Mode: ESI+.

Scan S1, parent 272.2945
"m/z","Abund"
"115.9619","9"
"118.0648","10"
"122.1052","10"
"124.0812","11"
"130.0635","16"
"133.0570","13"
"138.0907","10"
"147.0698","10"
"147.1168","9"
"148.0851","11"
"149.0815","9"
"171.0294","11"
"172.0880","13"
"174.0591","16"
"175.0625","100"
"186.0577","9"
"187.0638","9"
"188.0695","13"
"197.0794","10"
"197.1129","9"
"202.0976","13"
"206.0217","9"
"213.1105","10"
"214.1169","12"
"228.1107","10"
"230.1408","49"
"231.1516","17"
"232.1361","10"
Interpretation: Not annotated. Observed at 604 s.

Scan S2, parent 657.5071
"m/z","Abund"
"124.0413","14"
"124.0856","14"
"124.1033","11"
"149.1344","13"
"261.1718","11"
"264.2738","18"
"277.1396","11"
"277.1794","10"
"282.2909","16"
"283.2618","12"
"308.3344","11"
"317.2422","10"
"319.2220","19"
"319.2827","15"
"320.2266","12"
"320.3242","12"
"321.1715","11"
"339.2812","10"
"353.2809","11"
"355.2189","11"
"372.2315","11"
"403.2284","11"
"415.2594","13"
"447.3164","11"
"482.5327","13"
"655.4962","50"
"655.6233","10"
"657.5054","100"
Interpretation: Ion formula probably C39H70NaO6+. The call may need more than this one scan. Observed at 606 s.

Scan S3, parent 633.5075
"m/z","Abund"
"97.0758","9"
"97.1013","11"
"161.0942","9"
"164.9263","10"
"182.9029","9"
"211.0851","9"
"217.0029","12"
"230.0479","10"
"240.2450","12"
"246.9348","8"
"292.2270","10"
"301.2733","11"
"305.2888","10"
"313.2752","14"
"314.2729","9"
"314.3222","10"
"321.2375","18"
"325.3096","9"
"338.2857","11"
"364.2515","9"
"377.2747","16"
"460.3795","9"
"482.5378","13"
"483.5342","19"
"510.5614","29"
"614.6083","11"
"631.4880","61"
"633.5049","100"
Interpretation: Fragments with one fitting formula: 97.1013 C7H13+, 97.0758 C5H9N2+. Observed at 626 s.

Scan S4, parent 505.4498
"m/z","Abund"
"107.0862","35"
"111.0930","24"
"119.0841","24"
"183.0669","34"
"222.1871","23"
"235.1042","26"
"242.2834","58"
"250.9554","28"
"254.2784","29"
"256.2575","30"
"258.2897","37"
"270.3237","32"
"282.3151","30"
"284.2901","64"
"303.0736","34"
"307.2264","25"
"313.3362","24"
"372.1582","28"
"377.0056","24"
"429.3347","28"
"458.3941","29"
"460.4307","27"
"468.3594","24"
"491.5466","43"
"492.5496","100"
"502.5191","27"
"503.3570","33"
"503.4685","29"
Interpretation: Fragments with one fitting formula: 107.0862 C8H11+. Observed at 626 s.

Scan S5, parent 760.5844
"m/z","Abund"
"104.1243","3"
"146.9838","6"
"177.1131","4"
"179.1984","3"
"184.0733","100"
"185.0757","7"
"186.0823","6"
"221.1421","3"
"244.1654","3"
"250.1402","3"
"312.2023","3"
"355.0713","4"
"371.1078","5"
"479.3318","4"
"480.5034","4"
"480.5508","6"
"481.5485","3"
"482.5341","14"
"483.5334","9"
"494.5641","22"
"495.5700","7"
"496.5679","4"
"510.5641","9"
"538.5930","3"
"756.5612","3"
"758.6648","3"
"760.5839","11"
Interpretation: Likely the lipid PC 34:1 (C42H82NO8P, [M+H]+). (p = 0.74). Observed at 629 s.
Annotated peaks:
  760.5839 precursor
  494.5641 C34H72N+
  480.5508 C33H70N+
  184.0733 C5H15NO4P+
  146.9838 C4H4O4P+

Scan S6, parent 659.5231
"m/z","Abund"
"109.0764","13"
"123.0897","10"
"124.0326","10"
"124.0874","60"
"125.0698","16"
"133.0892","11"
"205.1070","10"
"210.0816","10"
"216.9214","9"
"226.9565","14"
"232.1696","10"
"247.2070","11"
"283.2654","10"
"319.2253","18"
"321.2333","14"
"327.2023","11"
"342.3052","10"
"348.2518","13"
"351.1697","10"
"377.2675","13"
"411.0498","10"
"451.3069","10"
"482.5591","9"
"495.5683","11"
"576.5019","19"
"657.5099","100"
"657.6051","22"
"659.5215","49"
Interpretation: Fragments with one fitting formula: 109.0764 C6H9N2+. Observed at 633 s.

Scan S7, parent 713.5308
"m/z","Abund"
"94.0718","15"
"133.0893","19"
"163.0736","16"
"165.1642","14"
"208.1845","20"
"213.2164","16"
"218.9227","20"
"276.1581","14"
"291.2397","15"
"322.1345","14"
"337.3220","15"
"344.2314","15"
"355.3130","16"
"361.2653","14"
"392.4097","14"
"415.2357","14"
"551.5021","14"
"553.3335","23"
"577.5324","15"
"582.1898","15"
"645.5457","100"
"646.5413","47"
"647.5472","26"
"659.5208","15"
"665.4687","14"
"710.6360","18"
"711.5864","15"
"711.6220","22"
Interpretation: Fragments with one fitting formula: 165.1642 C12H21+. Observed at 671 s.

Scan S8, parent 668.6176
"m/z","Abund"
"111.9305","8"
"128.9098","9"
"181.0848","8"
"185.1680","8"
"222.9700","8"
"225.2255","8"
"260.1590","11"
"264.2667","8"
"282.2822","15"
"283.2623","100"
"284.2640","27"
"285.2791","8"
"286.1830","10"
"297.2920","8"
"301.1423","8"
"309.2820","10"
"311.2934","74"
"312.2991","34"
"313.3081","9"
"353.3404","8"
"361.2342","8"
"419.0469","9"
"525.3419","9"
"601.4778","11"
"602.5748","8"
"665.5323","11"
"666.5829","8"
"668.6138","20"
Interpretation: Ion formula probably C41H82NO5+. (p = 0.81). Observed at 673 s.
Annotated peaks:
  668.6138 precursor
  602.5748 C36H76NO5+ (C5H6 lost)
  353.3404 C23H45O2+
  313.3081 C20H41O2+
  311.2934 C20H39O2+
  285.2791 C18H37O2+
  283.2623 C18H35O2+
  264.2667 C18H34N+
  181.0848 C10H13O3+

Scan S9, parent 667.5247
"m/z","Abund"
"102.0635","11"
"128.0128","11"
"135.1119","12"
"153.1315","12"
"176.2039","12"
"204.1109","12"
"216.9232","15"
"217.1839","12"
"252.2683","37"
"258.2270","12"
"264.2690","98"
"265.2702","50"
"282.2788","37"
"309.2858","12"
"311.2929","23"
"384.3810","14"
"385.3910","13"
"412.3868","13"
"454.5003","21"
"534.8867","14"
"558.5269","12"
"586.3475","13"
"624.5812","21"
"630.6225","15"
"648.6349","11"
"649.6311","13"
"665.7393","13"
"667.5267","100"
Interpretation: Fragments with one fitting formula: 135.1119 C5H15N2O2+. Observed at 733 s.

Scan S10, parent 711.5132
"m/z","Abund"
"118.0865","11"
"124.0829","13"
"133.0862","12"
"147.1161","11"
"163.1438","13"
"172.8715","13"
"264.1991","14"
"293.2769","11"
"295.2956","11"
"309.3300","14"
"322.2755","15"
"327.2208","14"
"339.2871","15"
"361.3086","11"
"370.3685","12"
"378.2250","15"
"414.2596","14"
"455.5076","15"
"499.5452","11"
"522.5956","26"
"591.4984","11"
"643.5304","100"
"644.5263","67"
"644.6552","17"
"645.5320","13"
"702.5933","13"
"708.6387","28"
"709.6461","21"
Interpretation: Fragments with one fitting formula: 163.1438 C7H19N2O2+, 147.1161 C11H15+, 133.0862 C6H13O3+, 118.0865 C5H12NO2+. Observed at 753 s.

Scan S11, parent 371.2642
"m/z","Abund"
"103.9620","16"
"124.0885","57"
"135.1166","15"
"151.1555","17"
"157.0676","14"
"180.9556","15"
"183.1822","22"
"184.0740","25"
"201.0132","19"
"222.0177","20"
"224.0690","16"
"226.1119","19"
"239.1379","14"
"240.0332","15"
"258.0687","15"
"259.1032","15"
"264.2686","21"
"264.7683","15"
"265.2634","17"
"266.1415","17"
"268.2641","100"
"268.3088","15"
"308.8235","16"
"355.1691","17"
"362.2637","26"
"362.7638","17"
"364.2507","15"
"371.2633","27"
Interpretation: Fragments with one fitting formula: 135.1166 C10H15+. Observed at 795 s.

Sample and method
Species named by the depositors: Pseudomonas aeruginosa group
Acquired on: maXis
Study design: Sputum samples from people with cystic fibrosis, healthy controls and a control group were grown in artificial media mimicking the CF lung at different pH values. The design tests how medium pH affects the metabolome of the resulting cultures. Raw sputum samples are also included.
Material: sputum culture in artificial CF medium
Health: cystic fibrosis
Setting: pH 85
Dataset: WinCF pH Experiments
